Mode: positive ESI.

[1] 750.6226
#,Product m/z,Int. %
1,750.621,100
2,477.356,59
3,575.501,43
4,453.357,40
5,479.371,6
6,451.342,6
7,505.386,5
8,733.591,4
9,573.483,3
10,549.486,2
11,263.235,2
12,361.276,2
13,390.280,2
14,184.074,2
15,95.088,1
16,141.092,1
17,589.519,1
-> Tentative composition C45H84NO7+. RT 7.9 min.
Peak assignments: 451.342 C27H47O5+ | 453.357 C27H49O5+ | 477.356 C29H49O5+ | 479.371 C29H51O5+ | 549.486 C35H65O4+ | 575.501 C37H67O4+ | 750.621 C45H84NO7+ (precursor)

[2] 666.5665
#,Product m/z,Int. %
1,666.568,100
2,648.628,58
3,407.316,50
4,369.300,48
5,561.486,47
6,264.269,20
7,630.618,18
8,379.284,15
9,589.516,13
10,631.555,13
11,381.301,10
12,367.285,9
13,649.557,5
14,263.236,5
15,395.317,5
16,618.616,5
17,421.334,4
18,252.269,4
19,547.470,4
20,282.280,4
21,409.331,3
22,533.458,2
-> Tentative composition C40H76NO6+. Confidence 0.82. RT 8.2 min.
Peak assignments: 252.269 C17H34N+ | 263.236 C18H31O+ | 264.269 C18H34N+ | 282.280 C18H36NO+ | 367.285 C22H39O4+ | 369.300 C22H41O4+ | 379.284 C23H39O4+ | 381.301 C23H41O4+ | 395.317 C24H43O4+ | 407.316 C25H43O4+ | 409.331 C25H45O4+ | 421.334 C26H45O4+ | 533.458 C34H61O4+ | 547.470 C35H63O4+ | 561.486 C36H65O4+ | 589.516 C38H69O4+ (C2H7NO2 lost) | 631.555 C40H73NO4+• | 666.568 C40H76NO6+ (precursor)

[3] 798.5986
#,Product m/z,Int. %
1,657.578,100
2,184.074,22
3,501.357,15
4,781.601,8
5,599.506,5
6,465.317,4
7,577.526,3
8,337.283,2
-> Tentative composition C45H85NO8P+. Confidence 0.80. RT 7.6 min.
Peak assignments: 184.074 C5H15NO4P+ | 501.357 C24H54O8P+ | 599.506 C39H67O4+

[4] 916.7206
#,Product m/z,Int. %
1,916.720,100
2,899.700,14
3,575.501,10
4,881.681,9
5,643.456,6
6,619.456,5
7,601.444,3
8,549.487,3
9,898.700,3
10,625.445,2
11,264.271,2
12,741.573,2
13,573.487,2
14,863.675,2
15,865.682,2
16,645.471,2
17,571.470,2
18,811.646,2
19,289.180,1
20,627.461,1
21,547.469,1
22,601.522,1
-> Tentative composition C55H98NO9+. RT 7.9 min.
Peak assignments: 289.180 C18H25O3+ | 547.469 C35H63O4+ | 549.487 C35H65O4+ | 571.470 C37H63O4+ | 573.487 C37H65O4+ | 575.501 C37H67O4+ | 601.444 C37H61O6+ | 601.522 C39H69O4+ | 619.456 C37H63O7+ | 627.461 C39H63O6+ | 643.456 C39H63O7+ | 645.471 C39H65O7+ | 741.573 C42H79NO9+• | 811.646 C51H87O7+ | 863.675 C55H91O7+ (2 H2O + NH3 lost) | 865.682 C54H91NO7+• | 899.700 C55H95O9+ (NH3 lost) | 916.720 C55H98NO9+ (precursor)

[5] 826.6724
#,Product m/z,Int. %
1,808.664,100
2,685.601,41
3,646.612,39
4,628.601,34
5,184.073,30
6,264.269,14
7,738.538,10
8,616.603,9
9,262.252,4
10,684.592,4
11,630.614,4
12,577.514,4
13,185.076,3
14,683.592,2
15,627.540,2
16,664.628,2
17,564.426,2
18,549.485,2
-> Mass differences fit H2O to 808.664, C6H12O6 to 646.612. RT 7.8 min.

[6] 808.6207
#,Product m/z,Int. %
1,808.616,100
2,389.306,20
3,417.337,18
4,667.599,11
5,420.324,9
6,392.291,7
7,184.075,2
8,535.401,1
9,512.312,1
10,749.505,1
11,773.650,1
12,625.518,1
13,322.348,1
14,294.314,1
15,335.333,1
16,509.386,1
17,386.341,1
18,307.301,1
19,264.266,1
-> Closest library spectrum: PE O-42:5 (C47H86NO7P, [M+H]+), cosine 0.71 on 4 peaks; too weak to name it. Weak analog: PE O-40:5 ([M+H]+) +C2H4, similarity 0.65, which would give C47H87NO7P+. RT 8.1 min.

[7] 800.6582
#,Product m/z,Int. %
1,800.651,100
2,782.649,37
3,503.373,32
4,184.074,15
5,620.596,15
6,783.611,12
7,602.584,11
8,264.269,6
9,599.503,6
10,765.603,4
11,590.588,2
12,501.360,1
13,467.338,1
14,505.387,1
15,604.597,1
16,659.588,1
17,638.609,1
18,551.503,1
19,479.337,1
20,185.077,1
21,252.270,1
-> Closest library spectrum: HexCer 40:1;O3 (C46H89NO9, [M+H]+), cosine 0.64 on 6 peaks; too weak to name it. Mass differences fit H2O to 782.649, C6H12O6 to 620.596. RT 7.8 min.

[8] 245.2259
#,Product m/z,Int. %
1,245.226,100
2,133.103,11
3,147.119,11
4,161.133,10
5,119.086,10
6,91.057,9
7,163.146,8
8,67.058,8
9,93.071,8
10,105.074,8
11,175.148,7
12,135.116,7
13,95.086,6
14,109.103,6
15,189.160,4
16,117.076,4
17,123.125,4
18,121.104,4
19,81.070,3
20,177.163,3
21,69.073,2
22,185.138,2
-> The ion is C18H29+. This ion alone may not settle the call. RT 7.6 min.

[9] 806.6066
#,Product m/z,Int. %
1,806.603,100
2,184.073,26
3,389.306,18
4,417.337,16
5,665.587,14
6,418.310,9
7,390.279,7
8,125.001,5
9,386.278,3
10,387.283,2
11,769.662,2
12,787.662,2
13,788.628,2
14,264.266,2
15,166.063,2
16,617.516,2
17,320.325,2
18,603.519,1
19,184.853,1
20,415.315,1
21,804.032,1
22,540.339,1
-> Tentative composition C47H85NO7P+. A better scan would help confirm this. Confidence 0.53. RT 7.6 min.
Peak assignments: 166.063 C5H13NO3P+ | 184.073 C5H15NO4P+ | 389.306 C25H41O3+ | 417.337 C27H45O3+ | 665.587 C45H77O3+ | 806.603 C47H85NO7P+ (precursor)

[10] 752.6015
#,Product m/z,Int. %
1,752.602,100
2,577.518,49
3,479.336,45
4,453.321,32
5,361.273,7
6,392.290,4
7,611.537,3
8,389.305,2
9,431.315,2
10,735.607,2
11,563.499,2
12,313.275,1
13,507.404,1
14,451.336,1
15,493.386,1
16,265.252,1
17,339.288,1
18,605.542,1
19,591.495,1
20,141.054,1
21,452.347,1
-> Tentative composition C44H82NO8+. RT 8.1 min.
Peak assignments: 361.273 C23H37O3+ | 389.305 C25H41O3+ | 453.321 C26H45O6+ | 479.336 C28H47O6+ | 577.518 C37H69O4+ | 611.537 C41H71O3+ | 752.602 C44H82NO8+ (precursor)

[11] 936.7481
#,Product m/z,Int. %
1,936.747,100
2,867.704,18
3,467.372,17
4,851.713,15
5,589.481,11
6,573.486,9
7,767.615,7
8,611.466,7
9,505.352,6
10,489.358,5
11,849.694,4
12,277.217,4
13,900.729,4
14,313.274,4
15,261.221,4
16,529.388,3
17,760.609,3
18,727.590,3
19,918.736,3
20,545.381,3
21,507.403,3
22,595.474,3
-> Mass differences fit H2O to 918.736, 2 H2O to 900.729. RT 7.6 min.

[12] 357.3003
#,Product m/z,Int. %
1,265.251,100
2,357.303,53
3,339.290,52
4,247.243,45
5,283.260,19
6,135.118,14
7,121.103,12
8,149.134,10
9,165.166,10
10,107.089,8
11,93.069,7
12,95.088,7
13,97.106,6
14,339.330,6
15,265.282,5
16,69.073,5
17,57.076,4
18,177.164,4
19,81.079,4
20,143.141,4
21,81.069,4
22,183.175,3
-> Mass differences fit H2O to 339.290. By mass alone: 149.134 C11H17+. RT 7.7 min.

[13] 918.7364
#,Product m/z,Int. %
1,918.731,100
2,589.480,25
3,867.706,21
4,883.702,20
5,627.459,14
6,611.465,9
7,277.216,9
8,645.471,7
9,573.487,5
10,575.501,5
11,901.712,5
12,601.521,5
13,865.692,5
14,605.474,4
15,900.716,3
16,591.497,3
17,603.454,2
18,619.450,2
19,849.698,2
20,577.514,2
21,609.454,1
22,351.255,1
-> Mass differences fit NH3 to 901.712, H2O + NH3 to 883.702. RT 7.8 min.

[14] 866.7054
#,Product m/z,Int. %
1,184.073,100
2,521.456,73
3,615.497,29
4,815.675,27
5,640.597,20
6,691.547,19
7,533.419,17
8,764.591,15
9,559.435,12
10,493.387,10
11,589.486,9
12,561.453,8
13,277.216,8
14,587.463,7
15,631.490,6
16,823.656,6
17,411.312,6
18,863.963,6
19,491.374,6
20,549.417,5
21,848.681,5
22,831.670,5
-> Tentative composition C48H98N3NaO6P+. This ion alone may not settle the call. RT 8.0 min.

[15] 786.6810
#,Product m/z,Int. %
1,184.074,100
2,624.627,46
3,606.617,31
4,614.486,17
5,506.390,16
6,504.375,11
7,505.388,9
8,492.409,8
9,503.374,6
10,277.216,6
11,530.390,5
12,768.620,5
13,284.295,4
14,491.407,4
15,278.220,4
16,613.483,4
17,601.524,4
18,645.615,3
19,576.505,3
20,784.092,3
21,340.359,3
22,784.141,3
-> Mass differences fit C6H10O5 to 624.627, C6H12O6 to 606.617. RT 8.1 min.

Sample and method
Source: Rattus norvegicus
Sample metadata: method: QTOF positive mode; material: mammary gland fat pad
Title: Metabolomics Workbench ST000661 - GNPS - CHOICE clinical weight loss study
